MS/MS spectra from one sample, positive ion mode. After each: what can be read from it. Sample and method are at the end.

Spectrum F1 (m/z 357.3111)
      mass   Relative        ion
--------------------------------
    84.081     100.00  C5H10N+
   129.102      87.55 C6H13N2O+
   357.312      58.54 C20H41N2O3+ (precursor)
   130.086      55.86 C6H12NO2+
    57.070      48.14    C4H9+
   147.113      30.47 C6H15N2O2+
   207.101      24.55
   225.112      24.08
   165.092      15.71 C10H13O2+
   309.170      14.05
   179.107       7.58 C11H15O2+
   339.300       3.84
    95.086       3.35
Call: Ion formula probably C20H41N2O3+. The call may need more than this one scan. Retention 222 s.
Possible structures for C20H40N2O3 [M+H]+ (probability): carboxymethyl-dimethyl-[3-(tridecanoylamino)propyl]azanium, CCCCCCCCCCCCC(=O)NCCC[N+](C)(C)CC(=O)[O-], p=0.15; 2,5-diaminopentanoic acid pentadecanoic acid, CCCCCCCCCCCCCCC(=O)NC(CCCN)C(=O)O, p=0.10; other, p=0.75

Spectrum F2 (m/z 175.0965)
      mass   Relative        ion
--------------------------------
    87.044     100.00  C4H7O2+
   151.938      44.04
    93.070      30.25    C7H9+
   157.101      21.83
   133.928      14.10
    97.065      13.39   C6H9O+
    92.901      10.71
    59.050       9.88   C3H7O+
    95.086       9.48   C7H11+
   175.098       8.90 C8H15O4+ (precursor)
   119.085       5.65
    84.960       5.51
    56.965       5.32
   111.080       4.93  C7H11O+
Call: Ion formula C8H15O4+; adduct and structure open. A better scan would help confirm this. Retention 222 s.
Possible structures for C8H14O4 [M+H]+ (probability): Fructone, CCOC(=O)CC1(C)OCCO1, p=0.28; propyl 1,4-dioxane-2-carboxylate, CCCOC(=O)C1COCCO1, p=0.11; propan-2-yl 1,4-dioxane-2-carboxylate, CC(C)OC(=O)C1COCCO1, p=0.03; other, p=0.58

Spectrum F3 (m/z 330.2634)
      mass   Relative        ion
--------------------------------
   123.117     100.00   C9H15+
    98.984      61.08
    81.070      53.03    C6H9+
   138.128      24.08
   115.039      19.73  C5H7O3+
    56.050      11.65
    69.070      10.96    C5H9+
    95.086       9.30   C7H11+
    57.070       7.07    C4H9+
   116.071       6.45
   124.120       5.97
    58.066       5.95
   176.989       5.40
    67.055       5.27    C5H7+
Call: Ion formula probably C18H36NO4+. Retention 223 s.

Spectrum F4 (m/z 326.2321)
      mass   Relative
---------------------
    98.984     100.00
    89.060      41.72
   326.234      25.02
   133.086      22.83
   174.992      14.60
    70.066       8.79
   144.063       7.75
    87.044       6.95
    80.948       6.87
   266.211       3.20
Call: Ion formula probably C18H32NO4+. Some main peaks are unassigned, so the spectrum may be mixed. Retention 223 s.

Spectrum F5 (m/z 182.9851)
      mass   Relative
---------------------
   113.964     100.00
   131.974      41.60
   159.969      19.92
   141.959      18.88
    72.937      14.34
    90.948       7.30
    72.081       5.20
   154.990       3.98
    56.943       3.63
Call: Likely inorganic or metal-containing ion. Retention 223 s.

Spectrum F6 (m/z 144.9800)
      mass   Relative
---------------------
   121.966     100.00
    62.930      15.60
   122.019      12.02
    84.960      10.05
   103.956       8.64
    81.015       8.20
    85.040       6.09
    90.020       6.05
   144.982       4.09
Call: Precursor loses C2H4O2 to 84.960. Retention 224 s.

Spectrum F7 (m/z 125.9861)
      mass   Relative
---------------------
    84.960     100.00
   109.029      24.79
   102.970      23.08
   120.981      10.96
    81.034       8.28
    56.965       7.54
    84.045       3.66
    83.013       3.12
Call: Likely calcium adduct ion: CaC3H4NO2+. Retention 225 s.

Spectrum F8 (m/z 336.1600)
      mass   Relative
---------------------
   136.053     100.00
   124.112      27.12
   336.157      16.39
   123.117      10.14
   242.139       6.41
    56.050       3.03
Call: Fragments with one fitting formula: 124.112 C8H14N+, 123.117 C9H15+. Retention 226 s.

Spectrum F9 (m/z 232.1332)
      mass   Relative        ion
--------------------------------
   232.133     100.00 C14H18NO2+ (precursor)
   203.094      33.84 C12H13NO2+•
   204.102      16.39 C12H14NO2+
   204.175      16.39
   190.098       7.84
    80.948       4.82
   174.128       4.06 C12H16N+
    74.987       3.35
   108.062       3.32
Call: [M+H]+ of C14H17NO2; best candidate, uncertain: 7-Diethylamino-4-methylcoumarin, CCN(CC)c1ccc2c(C)cc(=O)oc2c1. Class: Coumarins and derivatives. Retention 226 s.
Possible structures for C14H17NO2 [M+H]+ (probability): 7-Diethylamino-4-methylcoumarin, CCN(CC)c1ccc2c(C)cc(=O)oc2c1, p=0.66; 4-ethoxy-1,2,3-trimethylcyclohepta[c]pyrrol-8-one, CCOc1cccc(=O)c2c(C)n(C)c(C)c12, p=0.08; other, p=0.26

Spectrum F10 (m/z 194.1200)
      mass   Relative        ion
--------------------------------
   194.118     100.00 C11H16NO2+ (precursor)
   135.044      50.88  C8H7O2+
    58.066      15.09   C3H8N+
    89.060      10.93
   133.086       3.00
   107.049       2.71   C7H7O+
   111.968       2.29
   149.133       1.83
   175.148       1.82
    87.044       1.66
Call: Ion C11H16NO2+, likely [M+H]+ of C11H15NO2; structure open. Retention 228 s.
Possible structures for C11H15NO2 [M+H]+ (probability): Butyl 4-aminobenzoate, CCCCOC(=O)c1ccc(N)cc1, p=0.20; pentyl pyridine-4-carboxylate, CCCCCOC(=O)c1ccncc1, p=0.04; other, p=0.76

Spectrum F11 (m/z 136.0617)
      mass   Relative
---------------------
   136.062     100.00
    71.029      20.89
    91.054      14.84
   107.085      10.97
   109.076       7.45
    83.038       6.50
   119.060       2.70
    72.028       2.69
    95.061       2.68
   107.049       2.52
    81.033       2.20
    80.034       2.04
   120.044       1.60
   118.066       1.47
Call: Ion formula probably C5H6N5+. A better scan would help confirm this. Retention 229 s.

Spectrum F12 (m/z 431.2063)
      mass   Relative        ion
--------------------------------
   133.065     100.00   C9H9O+
   119.086      32.84   C9H11+
   135.080      10.67  C9H11O+
    69.034       5.64   C4H5O+
   107.086       5.41   C8H11+
   151.075       5.19 C9H11O2+
   129.055       4.71  C6H9O3+
   134.068       4.24
   279.122       3.82
   147.065       3.04
Call: Ion formula probably C24H31O7+. Retention 229 s.

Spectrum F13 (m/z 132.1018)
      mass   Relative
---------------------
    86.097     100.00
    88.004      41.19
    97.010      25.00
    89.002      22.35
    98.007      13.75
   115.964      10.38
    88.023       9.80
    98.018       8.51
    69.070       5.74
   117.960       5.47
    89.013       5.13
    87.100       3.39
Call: Ion C6H14NO2+, likely [M+H]+ of C6H13NO2; structure open. Some main peaks are unassigned, so the spectrum may be mixed. Retention 230 s.

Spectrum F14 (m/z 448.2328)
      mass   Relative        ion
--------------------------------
   133.065     100.00   C9H9O+
   119.086      25.71   C9H11+
   120.089      13.37
   279.122      11.98 C15H19O5+
   135.080       8.53  C9H11O+
    69.034       7.79   C4H5O+
   297.132       7.67 C15H21O6+
   151.076       7.29 C9H11O2+
   129.055       5.71  C6H9O3+
   134.068       4.69
   107.086       4.65   C8H11+
   147.065       3.58
   136.084       3.54
Call: Ion C24H34NO7+, likely [M+NH4]+ of C24H30O7; structure open. Retention 230 s.

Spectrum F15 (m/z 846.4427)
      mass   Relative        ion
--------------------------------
   119.086     100.00   C9H11+
   135.080      29.03  C9H11O+
   415.212      11.72 C24H31O6+
   107.086       4.32   C8H11+
    69.034       4.15   C4H5O+
   281.138       4.01 C15H21O5+
   120.089       3.04
   129.055       3.02
Call: Ion formula probably C48H64NO12+. Another ion of the same compound would help confirm this. Retention 232 s.

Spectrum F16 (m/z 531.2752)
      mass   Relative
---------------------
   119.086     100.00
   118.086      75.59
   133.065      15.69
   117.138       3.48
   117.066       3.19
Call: Fragments with one fitting formula: 119.086 C9H11+, 118.086 C5H12NO2+. Retention 233 s.

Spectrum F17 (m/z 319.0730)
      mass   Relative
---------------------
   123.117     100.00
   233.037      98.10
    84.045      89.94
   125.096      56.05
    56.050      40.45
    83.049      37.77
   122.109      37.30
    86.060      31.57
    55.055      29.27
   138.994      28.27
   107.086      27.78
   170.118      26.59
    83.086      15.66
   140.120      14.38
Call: Ion formula C17H16ClO4+; adduct and structure open. Retention 234 s.

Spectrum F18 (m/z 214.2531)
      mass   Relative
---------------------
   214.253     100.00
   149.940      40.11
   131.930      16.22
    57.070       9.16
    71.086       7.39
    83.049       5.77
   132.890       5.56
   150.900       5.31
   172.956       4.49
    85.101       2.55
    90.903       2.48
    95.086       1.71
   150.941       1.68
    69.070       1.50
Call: Ion formula probably C14H32N+. Retention 234 s.

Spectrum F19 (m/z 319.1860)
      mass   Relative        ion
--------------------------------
   123.117     100.00   C9H15+
    84.045      85.84  C4H6NO+
   125.096      57.86  C8H13O+
    56.050      37.28   C3H6N+
    83.049      33.45   C5H7O+
   122.109      32.86
    55.055      29.86    C4H7+
    86.060      28.44  C4H8NO+
   170.118      26.25 C9H16NO2+
   107.086      24.41   C8H11+
    56.063      14.64
    83.086      14.14   C6H11+
   115.039      13.90  C5H7O3+
   140.120      12.13
Call: Ion C14H27N2O6+, likely [M+NH4]+ of C14H23NO6; structure open. Another ion of the same compound would help confirm this. Retention 236 s.

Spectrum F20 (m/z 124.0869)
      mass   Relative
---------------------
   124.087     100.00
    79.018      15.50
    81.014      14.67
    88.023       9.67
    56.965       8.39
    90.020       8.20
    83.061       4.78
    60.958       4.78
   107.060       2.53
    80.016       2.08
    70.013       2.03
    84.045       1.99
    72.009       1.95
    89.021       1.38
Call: Ion formula probably C6H10N3+. Retention 236 s.

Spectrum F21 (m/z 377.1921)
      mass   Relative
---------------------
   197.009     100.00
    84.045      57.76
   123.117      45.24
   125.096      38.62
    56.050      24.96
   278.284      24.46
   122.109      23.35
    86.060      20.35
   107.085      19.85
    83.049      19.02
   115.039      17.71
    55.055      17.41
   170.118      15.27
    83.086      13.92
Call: Ion formula probably C19H30NaO6+. A better scan would help confirm this. Retention 237 s.

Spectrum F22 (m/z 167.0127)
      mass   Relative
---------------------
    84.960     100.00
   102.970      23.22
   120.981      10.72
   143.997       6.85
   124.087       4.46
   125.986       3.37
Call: Likely calcium adduct ion: CaC5H7N2O2+. Retention 237 s.

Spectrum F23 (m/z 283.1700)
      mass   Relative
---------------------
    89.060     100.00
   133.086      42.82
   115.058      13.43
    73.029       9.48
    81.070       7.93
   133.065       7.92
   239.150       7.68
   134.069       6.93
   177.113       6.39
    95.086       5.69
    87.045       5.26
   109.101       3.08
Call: Fragments with one fitting formula: 95.086 C7H11+, 89.060 C4H9O2+, 87.045 C4H7O2+, 81.070 C6H9+, 73.029 C3H5O2+. Possible markers: 89.060 (polyethylene glycol unit). Retention 238 s.

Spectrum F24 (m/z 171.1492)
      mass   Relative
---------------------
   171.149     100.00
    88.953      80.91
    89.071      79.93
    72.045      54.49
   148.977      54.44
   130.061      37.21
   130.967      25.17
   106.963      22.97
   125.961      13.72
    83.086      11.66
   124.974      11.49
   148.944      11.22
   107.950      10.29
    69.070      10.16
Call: Ion C9H19N2O+, likely [M+H]+ of C9H18N2O; structure open. Retention 238 s.

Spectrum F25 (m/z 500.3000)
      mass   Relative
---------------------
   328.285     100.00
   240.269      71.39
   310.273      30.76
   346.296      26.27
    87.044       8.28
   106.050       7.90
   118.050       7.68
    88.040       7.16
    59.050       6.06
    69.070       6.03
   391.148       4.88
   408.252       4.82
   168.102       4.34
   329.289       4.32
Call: Formula candidates: C22H47NO9P+, score 0.16. Fragments with one fitting formula: 118.050 C4H8NO3+, 106.050 C3H8NO3+, 88.040 C3H6NO2+, 87.044 C4H7O2+, 69.070 C5H9+, 59.050 C3H7O+. Retention 240 s.

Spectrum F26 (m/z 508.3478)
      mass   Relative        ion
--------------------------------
   328.285     100.00 C19H38NO3+
   240.269      82.67 C16H34N+
   346.296      54.54 C19H40NO4+
   118.050      17.09 C4H8NO3+
   106.050      12.26 C3H8NO3+
   329.288       9.36
    97.101       5.07   C7H13+
    83.086       5.06   C6H11+
    69.070       4.59    C5H9+
   241.272       4.47
    57.070       3.79
   111.117       3.05
Call: Tentatively the lipid HexCer 19:0;O3 (C25H49NO9, [M+H]+). Retention 240 s.

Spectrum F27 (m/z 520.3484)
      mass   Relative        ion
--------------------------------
   340.285     100.00 C20H38NO3+
   252.268      72.56 C17H34N+
   358.295      63.72 C20H40NO4+
   106.050      42.26 C3H8NO3+
    95.086      23.38   C7H11+
   118.050      23.17 C4H8NO3+
    81.070      18.69    C6H9+
   109.101      17.92   C8H13+
    97.101      14.73   C7H13+
    89.060      11.81  C4H9O2+
    83.086      10.77   C6H11+
    69.070       8.91    C5H9+
   341.288       8.73
   133.086       8.69 C6H13O3+
Call: Ion formula probably C26H50NO9+. Retention 241 s.

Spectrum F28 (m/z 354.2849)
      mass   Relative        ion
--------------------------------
   103.075     100.00 C5H11O2+
    59.050      19.47   C3H7O+
    73.029      13.29  C3H5O2+
    89.060      13.21  C4H9O2+
   308.900       7.93
    87.044       7.64  C4H7O2+
   133.086       7.12 C6H13O3+
   113.000       6.11
    57.070       3.24
Call: Ion C17H40NO6+, likely [M+NH4]+ of C17H36O6; structure open. Class: Organooxygen compounds. Retention 242 s.
Possible structures for C17H36O6 [M+NH4]+ (probability): CCCCCCOCCOCCOCCOCCOCCOC, p=0.15; other, p=0.85

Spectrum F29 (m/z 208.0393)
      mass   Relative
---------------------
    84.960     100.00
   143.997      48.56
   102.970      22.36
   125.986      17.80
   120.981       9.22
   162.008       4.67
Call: Likely calcium adduct ion: CaC7H10N3O2+. Retention 243 s.

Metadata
Source given for the study: environmental samples
MS platform: Q Exactive
Preparation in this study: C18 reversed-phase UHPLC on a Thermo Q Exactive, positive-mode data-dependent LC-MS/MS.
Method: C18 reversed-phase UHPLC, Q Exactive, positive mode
Title: EMP 500 Metabolomics
Repository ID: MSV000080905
